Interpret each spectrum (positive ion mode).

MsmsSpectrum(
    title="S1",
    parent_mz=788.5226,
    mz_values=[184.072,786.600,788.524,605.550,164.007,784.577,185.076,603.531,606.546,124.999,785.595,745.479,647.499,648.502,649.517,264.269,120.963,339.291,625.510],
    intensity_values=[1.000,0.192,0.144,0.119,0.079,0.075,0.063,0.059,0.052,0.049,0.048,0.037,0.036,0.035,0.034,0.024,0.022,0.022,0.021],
    label=["C5H15NO4P+","","precursor","","","","","C39H71O4+ (C6H4NO4P lost)","","C2H6O4P+","","","","","","","","",""]
)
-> Tentative composition C45H75NO8P+. Likely class: Glycerophospholipids. Confidence 0.53. tR 665 s.

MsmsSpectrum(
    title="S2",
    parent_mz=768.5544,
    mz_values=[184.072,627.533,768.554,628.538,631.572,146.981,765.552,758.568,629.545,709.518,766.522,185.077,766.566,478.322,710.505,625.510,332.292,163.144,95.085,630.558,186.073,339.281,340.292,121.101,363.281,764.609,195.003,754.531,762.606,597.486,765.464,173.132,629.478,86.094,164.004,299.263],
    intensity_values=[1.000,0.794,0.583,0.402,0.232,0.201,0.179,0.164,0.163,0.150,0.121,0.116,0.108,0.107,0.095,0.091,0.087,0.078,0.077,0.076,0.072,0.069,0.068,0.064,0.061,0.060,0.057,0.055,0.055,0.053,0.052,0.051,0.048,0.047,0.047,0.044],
    label=["C5H15NO4P+","C41H71O4+ (C2H8NO4P lost)","precursor","C37H75NO4P+ (C6H4O4 lost)","","","","","","C41H74O7P+ (C2H5NO lost)","","","","C28H47O4P+•","C40H73NO7P+ (C3H6O lost)","","C22H38NO+","","C7H11+","","","","","C9H13+","","","","C42H77NO8P+ (CH2 lost)","","","","C13H17+","","","",""]
)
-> Tentative composition C43H79NO8P+. Likely class: Glycerophospholipids. Confidence 0.88. tR 735 s.

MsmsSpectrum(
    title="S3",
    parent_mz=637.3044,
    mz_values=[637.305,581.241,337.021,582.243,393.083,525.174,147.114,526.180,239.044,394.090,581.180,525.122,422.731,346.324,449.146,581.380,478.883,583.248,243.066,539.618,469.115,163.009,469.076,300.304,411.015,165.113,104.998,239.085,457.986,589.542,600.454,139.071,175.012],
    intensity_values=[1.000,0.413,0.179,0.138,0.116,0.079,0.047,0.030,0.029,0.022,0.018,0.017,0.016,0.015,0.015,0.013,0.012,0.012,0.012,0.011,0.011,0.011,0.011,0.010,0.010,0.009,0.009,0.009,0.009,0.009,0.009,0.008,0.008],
    label=["precursor","C29H43O8P2+ (C4H8 lost)","","","C15H23O8P2+","","","","C4H17O7P2+","","","","","","","","","","","","","","","","","","","","","","","",""]
)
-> Tentative composition C33H51O8P2+. Confidence 0.58. tR 647 s.
Possible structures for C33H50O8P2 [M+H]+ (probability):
CC(C)(C)c1ccc(OP2(=O)OCC3(CO2)COP(=O)(Oc2ccc(C(C)(C)C)cc2C(C)(C)C)OC3)c(C(C)(C)C)c1 (45%)
none of these (55%)

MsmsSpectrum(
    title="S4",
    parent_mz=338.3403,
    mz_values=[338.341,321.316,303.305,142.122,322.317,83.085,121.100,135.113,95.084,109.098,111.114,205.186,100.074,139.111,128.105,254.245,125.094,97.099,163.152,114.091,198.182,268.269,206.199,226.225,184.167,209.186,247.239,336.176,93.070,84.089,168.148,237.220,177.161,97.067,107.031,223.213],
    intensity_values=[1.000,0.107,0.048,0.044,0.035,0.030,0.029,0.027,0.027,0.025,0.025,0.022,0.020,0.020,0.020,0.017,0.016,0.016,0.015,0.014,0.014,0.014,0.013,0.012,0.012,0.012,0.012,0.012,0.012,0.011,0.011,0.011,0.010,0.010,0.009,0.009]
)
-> Probably FA 22:1 amide, C22H43NO, as [M+H]+. tR 713 s.

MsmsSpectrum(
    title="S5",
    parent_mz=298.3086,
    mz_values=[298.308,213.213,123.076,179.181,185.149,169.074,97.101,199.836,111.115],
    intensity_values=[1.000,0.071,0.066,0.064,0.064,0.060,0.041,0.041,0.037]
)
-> Tentative composition C19H40NO+. A better scan would help confirm this. tR 733 s.

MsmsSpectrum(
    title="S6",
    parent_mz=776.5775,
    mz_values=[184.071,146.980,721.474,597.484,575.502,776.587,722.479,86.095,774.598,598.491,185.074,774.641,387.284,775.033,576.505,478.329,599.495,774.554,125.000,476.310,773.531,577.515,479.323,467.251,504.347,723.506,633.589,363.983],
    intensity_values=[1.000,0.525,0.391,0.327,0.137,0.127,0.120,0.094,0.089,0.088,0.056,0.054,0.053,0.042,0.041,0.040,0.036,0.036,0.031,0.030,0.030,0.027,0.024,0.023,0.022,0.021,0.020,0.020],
    label=["C5H15NO4P+","C3HNO6+•","","","C37H67O4+","precursor","","","","C35H69NO4P+ (C7H14O5 lost)","","","","","","C24H49NO6P+","","","","","","","","","","","",""]
)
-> Tentative composition C42H83NO9P+. Likely class: Glycerophospholipids. Confidence 0.62. tR 729 s.

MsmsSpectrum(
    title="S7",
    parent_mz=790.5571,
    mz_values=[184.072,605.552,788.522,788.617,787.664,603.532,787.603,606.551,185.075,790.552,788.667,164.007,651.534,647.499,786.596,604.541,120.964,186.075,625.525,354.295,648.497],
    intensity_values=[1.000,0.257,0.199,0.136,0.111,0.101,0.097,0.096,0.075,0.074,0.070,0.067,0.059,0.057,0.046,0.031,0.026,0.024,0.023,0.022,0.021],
    label=["C5H15NO4P+","C39H73O4+ (C3H8NO6P lost)","","","","C39H71O4+ (C3H10NO6P lost)","","","","precursor","","","","C36H72O7P+ (C6H9NO3 lost)","","","","","","",""]
)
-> Ion C42H81NO10P+, likely [M+H]+ of C42H80NO10P; structure open. A better scan would help confirm this. Confidence 0.75. tR 673 s.

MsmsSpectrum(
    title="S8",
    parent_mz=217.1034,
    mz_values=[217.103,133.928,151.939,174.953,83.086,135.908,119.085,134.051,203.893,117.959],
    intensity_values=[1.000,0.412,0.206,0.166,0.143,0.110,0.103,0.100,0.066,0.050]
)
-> Not annotated. tR 681 s.

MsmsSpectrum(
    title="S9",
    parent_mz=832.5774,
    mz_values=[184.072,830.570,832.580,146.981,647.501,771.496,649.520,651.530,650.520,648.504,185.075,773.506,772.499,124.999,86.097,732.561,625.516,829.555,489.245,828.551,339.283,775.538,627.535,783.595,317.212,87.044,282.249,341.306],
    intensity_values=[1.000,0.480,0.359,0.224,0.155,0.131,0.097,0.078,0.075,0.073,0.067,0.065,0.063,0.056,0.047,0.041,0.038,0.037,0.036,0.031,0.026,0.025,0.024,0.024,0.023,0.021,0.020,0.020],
    label=["C5H15NO4P+","","precursor","","","","","","","","","C45H74O8P+ (C3H9N lost)","","C2H6O4P+","C5H12N+","C44H79NO5P+ (C4H4O3 lost)","","","","","","","","","","","",""]
)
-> Tentatively the lipid PC 40:7 (C48H82NO8P, [M+H]+). A better scan would help confirm this. Confidence 0.70. tR 710 s.

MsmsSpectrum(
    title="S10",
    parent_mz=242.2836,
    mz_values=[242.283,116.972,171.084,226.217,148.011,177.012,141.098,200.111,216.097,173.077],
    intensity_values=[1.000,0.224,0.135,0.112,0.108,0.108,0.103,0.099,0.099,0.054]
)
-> Tentative composition C16H36N+. tR 682 s.

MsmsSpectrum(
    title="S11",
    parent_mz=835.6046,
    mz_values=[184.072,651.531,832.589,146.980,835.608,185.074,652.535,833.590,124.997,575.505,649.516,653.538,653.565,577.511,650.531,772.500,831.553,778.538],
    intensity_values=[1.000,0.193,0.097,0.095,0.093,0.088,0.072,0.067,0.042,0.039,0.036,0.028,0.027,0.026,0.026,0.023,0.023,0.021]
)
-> Probably PC 40:6, C48H84NO8P, as [M+H]+. The selected precursor is its M+1 isotope peak. Confidence 0.87. tR 735 s.

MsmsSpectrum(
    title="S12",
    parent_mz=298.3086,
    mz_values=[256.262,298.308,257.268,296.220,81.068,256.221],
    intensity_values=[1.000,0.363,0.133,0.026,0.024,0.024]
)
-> Mass differences fit C3H6 to 256.262. Candidate ion formulas, none certain: C19H40NO+, score 0.13. tR 678 s.

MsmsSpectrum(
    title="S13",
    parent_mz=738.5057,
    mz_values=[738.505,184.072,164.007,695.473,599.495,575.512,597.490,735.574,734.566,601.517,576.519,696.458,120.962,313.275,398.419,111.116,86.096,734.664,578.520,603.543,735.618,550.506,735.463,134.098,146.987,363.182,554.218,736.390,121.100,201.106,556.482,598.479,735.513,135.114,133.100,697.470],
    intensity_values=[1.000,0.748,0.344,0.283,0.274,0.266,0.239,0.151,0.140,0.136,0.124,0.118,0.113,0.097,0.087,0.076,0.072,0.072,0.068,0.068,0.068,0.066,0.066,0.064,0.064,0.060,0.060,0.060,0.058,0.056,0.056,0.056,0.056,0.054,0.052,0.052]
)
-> Tentative composition C41H73NO8P+. tR 681 s.

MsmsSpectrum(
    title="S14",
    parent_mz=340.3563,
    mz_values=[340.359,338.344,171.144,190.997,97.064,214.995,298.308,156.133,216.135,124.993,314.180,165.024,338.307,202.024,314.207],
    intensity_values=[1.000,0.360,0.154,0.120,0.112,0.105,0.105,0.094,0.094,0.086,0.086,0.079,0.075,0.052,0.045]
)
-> Tentative composition C22H46NO+. tR 737 s.

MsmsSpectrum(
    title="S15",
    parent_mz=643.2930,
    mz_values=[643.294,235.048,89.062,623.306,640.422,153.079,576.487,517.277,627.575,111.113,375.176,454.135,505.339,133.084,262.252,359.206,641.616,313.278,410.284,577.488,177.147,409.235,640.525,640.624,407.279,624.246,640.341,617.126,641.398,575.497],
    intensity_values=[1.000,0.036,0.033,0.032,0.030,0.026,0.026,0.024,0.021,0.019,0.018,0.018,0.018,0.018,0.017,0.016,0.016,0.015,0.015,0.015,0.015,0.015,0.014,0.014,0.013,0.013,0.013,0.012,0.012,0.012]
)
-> Composition C33H50NaO7P2+; not identified further. This ion alone may not settle the call. tR 724 s.

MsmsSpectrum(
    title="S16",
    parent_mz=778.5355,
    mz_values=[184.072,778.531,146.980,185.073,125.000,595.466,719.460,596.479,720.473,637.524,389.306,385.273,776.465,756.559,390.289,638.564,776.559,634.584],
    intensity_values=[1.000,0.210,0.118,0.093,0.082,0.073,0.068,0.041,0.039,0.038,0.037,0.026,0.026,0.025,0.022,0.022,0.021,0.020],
    label=["C5H15NO4P+","precursor","","","C2H6O4P+","","C41H68O8P+ (C3H9N lost)","","","","","","","","","","",""]
)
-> Ion C44H77NO8P+, likely [M+H]+ of C44H76NO8P; structure open. Likely class: Glycerophospholipids. Confidence 0.83. tR 657 s.

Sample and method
Source: Mus musculus
Acquired on: Bruker impact HD (Q-TOF)
Study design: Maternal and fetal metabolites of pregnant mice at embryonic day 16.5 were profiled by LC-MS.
Sample: time: embryonic day 16.5
Data set: Maternal and fetal metabolites GF/SPF E16.5 (mouse)
